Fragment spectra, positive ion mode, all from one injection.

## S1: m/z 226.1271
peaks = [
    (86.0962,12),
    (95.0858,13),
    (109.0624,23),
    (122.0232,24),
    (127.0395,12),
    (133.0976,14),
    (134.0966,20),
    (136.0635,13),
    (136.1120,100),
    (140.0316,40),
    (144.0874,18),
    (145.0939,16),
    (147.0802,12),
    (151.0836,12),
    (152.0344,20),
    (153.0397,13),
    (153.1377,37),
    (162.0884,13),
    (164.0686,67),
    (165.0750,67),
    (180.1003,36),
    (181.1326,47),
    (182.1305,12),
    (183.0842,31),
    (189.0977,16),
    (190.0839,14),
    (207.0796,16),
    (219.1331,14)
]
Low-mass fragments fit 136.1120 C9H14N+, 95.0858 C7H11+, 86.0962 C5H12N+. No confident formula. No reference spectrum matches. Observed at 2.5 min.

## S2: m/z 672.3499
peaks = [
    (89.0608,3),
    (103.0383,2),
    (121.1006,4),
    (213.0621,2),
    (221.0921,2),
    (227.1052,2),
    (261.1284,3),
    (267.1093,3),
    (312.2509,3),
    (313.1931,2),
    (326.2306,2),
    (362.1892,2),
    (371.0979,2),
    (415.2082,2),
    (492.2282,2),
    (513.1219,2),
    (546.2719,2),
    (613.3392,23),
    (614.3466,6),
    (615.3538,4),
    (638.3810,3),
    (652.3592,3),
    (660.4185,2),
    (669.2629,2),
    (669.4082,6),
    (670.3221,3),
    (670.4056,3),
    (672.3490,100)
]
Low-mass fragments fit 121.1006 C9H13+, 103.0383 C4H7O3+. No confident formula. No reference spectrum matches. Observed at 3.2 min.

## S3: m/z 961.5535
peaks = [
    (309.1850,8),
    (315.2316,18),
    (327.1966,9),
    (339.2308,7,"C23H31O2+"),
    (345.2046,6,"C21H29O4+"),
    (351.1954,6),
    (357.2434,8),
    (369.2057,14),
    (375.2525,30,"C23H35O4+"),
    (376.2555,7),
    (383.2586,6),
    (385.2371,11),
    (387.2160,16,"C23H31O5+"),
    (393.2442,7,"C19H37O8+"),
    (403.2479,8),
    (405.2276,8),
    (409.2392,7,"C19H37O9+"),
    (411.2519,19,"C26H35O4+"),
    (427.2491,10,"C19H39O10+"),
    (429.2629,25,"C26H37O5+"),
    (445.2574,23,"C26H37O6+"),
    (447.2735,25,"C26H39O6+"),
    (463.2689,8),
    (465.2851,16),
    (481.2791,100,"C26H41O8+"),
    (482.2819,28),
    (483.2934,19,"C26H43O8+"),
    (961.5537,15,"precursor")
]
Tentative composition C52H81O16+. Observed at 3.8 min.

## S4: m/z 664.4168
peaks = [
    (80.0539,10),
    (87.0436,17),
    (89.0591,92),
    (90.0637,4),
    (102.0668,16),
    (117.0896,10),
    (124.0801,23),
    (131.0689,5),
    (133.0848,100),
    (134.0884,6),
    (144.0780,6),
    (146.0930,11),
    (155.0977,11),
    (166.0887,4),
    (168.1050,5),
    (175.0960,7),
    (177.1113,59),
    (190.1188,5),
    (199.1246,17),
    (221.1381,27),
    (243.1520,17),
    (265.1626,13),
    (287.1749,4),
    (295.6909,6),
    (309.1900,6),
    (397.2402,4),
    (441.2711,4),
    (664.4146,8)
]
Low-mass fragments fit 89.0591 C4H9O2+, 87.0436 C4H7O2+. Often a marker: 89.0591 (polyethylene glycol unit); isomers are possible. No confident formula. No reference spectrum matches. Observed at 4.1 min.

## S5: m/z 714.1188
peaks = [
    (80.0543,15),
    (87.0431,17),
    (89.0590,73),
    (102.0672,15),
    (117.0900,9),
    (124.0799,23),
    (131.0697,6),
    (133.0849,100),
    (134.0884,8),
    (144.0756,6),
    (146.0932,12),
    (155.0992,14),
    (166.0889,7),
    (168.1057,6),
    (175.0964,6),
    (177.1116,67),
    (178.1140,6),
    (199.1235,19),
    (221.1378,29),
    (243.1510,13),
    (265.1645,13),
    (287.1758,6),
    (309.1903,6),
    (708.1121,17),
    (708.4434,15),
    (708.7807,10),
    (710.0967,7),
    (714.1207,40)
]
Low-mass fragments fit 144.0756 C5H10N3O2+, 131.0697 C6H11O3+, 89.0590 C4H9O2+, 87.0431 C4H7O2+. Often a marker: 89.0590 (polyethylene glycol unit); isomers are possible. No confident formula. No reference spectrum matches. Observed at 4.1 min.

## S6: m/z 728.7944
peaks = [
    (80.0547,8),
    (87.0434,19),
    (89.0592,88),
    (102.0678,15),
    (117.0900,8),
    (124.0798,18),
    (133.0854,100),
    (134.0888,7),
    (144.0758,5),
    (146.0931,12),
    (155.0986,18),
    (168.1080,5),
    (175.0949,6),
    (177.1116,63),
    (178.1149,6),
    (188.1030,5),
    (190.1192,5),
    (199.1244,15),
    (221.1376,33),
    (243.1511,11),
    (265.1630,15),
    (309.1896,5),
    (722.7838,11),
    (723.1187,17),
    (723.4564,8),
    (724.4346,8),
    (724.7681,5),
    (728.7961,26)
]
Low-mass fragments fit 144.0758 C5H10N3O2+, 133.0854 C6H13O3+, 89.0592 C4H9O2+, 87.0434 C4H7O2+. Often a marker: 133.0854 (polyethylene glycol unit), 89.0592 (polyethylene glycol unit); isomers are possible. No confident formula. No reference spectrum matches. Observed at 4.1 min.

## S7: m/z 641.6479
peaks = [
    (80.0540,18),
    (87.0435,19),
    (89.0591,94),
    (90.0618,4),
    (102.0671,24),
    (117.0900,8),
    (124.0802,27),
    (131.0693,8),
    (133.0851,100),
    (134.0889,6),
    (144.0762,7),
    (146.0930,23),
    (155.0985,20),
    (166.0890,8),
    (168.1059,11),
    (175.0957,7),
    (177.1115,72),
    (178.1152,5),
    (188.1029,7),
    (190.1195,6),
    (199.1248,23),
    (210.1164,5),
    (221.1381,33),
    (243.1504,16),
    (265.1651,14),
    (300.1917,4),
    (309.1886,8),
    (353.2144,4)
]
Low-mass fragments fit 133.0851 C6H13O3+, 89.0591 C4H9O2+, 87.0435 C4H7O2+. Often a marker: 133.0851 (polyethylene glycol unit), 89.0591 (polyethylene glycol unit); isomers are possible. No confident formula. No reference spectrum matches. Observed at 4.3 min.

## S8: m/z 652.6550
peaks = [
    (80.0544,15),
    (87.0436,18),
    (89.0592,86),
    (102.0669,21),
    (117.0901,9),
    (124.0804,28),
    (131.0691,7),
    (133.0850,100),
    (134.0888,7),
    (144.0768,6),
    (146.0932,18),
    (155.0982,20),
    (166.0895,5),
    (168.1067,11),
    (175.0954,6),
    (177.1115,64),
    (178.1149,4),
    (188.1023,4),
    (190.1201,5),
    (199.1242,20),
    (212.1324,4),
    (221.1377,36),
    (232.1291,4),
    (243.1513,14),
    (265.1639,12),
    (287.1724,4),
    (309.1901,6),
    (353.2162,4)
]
Low-mass fragments fit 89.0592 C4H9O2+, 87.0436 C4H7O2+. Often a marker: 89.0592 (polyethylene glycol unit); isomers are possible. No confident formula. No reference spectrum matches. Observed at 4.3 min.

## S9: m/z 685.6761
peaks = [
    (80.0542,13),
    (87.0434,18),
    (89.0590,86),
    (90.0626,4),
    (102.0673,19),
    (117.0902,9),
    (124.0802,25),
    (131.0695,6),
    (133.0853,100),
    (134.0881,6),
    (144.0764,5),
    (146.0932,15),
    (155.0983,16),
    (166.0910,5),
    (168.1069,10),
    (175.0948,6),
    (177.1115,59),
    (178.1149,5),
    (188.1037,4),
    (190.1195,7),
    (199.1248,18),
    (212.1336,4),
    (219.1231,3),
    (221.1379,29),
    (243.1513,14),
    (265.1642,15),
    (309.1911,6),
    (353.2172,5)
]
Low-mass fragments fit 133.0853 C6H13O3+, 131.0695 C6H11O3+, 89.0590 C4H9O2+, 87.0434 C4H7O2+. Often a marker: 133.0853 (polyethylene glycol unit), 89.0590 (polyethylene glycol unit); isomers are possible. No confident formula. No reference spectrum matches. Observed at 4.3 min.

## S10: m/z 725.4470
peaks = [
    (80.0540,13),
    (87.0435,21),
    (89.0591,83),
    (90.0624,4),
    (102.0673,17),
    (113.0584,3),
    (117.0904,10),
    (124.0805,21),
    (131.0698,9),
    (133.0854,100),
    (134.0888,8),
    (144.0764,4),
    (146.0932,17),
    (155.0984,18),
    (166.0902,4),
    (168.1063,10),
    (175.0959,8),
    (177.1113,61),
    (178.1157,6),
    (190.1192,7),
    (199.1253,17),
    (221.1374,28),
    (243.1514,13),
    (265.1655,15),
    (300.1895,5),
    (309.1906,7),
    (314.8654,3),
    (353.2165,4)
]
Low-mass fragments fit 133.0854 C6H13O3+, 131.0698 C6H11O3+, 117.0904 C6H13O2+, 89.0591 C4H9O2+, 87.0435 C4H7O2+. Often a marker: 133.0854 (polyethylene glycol unit), 89.0591 (polyethylene glycol unit); isomers are possible. No confident formula. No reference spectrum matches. Observed at 4.3 min.

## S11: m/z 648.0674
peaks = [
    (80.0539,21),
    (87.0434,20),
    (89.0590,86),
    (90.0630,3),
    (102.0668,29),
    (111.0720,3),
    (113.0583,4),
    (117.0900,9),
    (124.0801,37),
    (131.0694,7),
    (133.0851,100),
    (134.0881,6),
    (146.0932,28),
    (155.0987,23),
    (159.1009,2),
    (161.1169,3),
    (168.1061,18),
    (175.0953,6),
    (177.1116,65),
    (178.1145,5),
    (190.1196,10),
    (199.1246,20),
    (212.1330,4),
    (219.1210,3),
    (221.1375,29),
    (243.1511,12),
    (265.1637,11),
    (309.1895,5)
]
Low-mass fragments fit 133.0851 C6H13O3+, 131.0694 C6H11O3+, 89.0590 C4H9O2+, 87.0434 C4H7O2+. Often a marker: 133.0851 (polyethylene glycol unit), 89.0590 (polyethylene glycol unit); isomers are possible. No confident formula. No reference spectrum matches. Observed at 4.5 min.

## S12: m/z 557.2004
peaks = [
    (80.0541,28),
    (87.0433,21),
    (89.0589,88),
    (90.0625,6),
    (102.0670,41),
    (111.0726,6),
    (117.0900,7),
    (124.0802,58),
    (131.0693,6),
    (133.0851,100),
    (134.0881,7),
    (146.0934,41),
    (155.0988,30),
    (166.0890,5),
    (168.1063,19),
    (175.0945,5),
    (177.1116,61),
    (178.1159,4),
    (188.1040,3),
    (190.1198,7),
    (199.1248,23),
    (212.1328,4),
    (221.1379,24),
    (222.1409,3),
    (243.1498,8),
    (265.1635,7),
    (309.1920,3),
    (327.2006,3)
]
Low-mass fragments fit 133.0851 C6H13O3+, 89.0589 C4H9O2+, 87.0433 C4H7O2+. Often a marker: 133.0851 (polyethylene glycol unit), 89.0589 (polyethylene glycol unit); isomers are possible. No confident formula. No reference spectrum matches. Observed at 4.5 min.

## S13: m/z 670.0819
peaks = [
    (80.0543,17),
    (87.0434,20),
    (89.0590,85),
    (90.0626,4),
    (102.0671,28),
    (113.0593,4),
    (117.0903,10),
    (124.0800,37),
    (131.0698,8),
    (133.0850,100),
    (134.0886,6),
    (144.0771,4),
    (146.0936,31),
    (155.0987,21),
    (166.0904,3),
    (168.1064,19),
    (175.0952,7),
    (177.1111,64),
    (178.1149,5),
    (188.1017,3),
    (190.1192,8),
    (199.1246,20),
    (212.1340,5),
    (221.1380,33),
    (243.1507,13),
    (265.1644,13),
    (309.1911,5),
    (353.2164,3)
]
Low-mass fragments fit 131.0698 C6H11O3+, 117.0903 C6H13O2+, 89.0590 C4H9O2+, 87.0434 C4H7O2+. Often a marker: 89.0590 (polyethylene glycol unit); isomers are possible. No confident formula. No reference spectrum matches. Observed at 4.5 min.

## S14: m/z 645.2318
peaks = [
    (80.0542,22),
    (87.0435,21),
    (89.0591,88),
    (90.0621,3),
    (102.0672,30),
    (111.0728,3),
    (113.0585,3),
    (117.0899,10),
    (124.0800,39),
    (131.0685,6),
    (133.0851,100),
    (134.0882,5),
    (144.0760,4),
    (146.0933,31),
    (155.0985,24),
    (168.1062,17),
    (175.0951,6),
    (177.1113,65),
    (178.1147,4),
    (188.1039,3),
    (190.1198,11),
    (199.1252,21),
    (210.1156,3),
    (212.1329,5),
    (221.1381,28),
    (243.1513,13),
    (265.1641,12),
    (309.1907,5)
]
Low-mass fragments fit 133.0851 C6H13O3+, 89.0591 C4H9O2+, 87.0435 C4H7O2+. Often a marker: 133.0851 (polyethylene glycol unit), 89.0591 (polyethylene glycol unit); isomers are possible. No confident formula. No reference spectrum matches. Observed at 4.5 min.

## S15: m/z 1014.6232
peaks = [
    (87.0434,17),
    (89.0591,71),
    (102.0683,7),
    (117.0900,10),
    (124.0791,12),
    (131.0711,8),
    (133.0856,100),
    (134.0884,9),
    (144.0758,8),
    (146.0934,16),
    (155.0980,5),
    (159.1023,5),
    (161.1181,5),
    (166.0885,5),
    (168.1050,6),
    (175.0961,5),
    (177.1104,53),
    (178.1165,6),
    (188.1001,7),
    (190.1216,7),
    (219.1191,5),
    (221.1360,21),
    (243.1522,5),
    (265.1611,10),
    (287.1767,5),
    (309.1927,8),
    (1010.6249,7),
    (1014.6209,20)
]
Low-mass fragments fit 144.0758 C5H10N3O2+, 133.0856 C6H13O3+, 89.0591 C4H9O2+, 87.0434 C4H7O2+. Often a marker: 133.0856 (polyethylene glycol unit), 89.0591 (polyethylene glycol unit); isomers are possible. No confident formula. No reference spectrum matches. Observed at 4.5 min.

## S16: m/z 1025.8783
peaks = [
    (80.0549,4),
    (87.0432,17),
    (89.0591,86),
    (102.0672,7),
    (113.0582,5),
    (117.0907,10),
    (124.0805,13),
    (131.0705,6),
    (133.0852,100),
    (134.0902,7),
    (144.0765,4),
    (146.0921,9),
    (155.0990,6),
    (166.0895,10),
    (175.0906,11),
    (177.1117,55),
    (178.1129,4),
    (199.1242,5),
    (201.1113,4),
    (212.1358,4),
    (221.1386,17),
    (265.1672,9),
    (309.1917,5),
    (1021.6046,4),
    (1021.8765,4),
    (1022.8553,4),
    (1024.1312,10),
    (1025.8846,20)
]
Low-mass fragments fit 133.0852 C6H13O3+, 117.0907 C6H13O2+, 89.0591 C4H9O2+, 87.0432 C4H7O2+. Often a marker: 133.0852 (polyethylene glycol unit), 89.0591 (polyethylene glycol unit); isomers are possible. No confident formula. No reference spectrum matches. Observed at 4.5 min.

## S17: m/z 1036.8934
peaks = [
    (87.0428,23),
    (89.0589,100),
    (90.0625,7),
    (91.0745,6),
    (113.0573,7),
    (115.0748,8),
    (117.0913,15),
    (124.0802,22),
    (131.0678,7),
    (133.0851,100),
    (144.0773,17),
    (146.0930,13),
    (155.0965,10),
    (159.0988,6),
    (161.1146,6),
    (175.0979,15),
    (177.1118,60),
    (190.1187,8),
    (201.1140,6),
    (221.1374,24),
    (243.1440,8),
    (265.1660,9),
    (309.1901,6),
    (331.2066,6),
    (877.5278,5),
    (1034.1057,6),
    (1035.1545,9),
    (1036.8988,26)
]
Low-mass fragments fit 133.0851 C6H13O3+, 115.0748 C6H11O2+, 91.0745 C4H11O2+, 89.0589 C4H9O2+, 87.0428 C4H7O2+. Often a marker: 133.0851 (polyethylene glycol unit), 89.0589 (polyethylene glycol unit); isomers are possible. No confident formula. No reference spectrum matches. Observed at 4.6 min.

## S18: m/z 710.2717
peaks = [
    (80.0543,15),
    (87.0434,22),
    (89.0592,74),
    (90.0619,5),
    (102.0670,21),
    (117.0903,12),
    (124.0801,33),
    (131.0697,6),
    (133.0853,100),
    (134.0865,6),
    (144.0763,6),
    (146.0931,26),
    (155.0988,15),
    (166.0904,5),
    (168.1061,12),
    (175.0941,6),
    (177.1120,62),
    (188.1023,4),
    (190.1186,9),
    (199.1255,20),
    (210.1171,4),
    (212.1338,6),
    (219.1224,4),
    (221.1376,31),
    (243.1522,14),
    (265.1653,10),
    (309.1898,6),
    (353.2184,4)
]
Low-mass fragments fit 133.0853 C6H13O3+, 131.0697 C6H11O3+, 117.0903 C6H13O2+, 89.0592 C4H9O2+, 87.0434 C4H7O2+. Often a marker: 133.0853 (polyethylene glycol unit), 89.0592 (polyethylene glycol unit); isomers are possible. No confident formula. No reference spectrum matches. Observed at 4.6 min.

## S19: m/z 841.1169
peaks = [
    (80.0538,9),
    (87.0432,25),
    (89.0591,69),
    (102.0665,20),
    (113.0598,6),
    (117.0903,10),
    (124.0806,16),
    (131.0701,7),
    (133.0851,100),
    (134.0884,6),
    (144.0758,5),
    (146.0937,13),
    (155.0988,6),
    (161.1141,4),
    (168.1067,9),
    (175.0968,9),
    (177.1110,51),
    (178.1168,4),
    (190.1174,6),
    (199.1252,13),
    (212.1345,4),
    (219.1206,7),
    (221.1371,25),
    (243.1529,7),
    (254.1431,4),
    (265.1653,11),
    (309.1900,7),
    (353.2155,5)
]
Low-mass fragments fit 144.0758 C5H10N3O2+, 133.0851 C6H13O3+, 131.0701 C6H11O3+, 117.0903 C6H13O2+, 113.0598 C6H9O2+, 89.0591 C4H9O2+, 87.0432 C4H7O2+. Often a marker: 133.0851 (polyethylene glycol unit), 89.0591 (polyethylene glycol unit); isomers are possible. No confident formula. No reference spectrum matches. Observed at 4.6 min.

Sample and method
Species: Homo sapiens
Mass spectrometer: maXis impact HD
Study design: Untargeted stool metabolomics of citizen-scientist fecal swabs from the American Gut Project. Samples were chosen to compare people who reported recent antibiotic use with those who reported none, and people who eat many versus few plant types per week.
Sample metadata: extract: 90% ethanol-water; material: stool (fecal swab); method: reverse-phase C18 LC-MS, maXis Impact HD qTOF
Dataset: American Gut Phase 1 - Metabolomics
Keywords: human, stool, fecal, metabolome
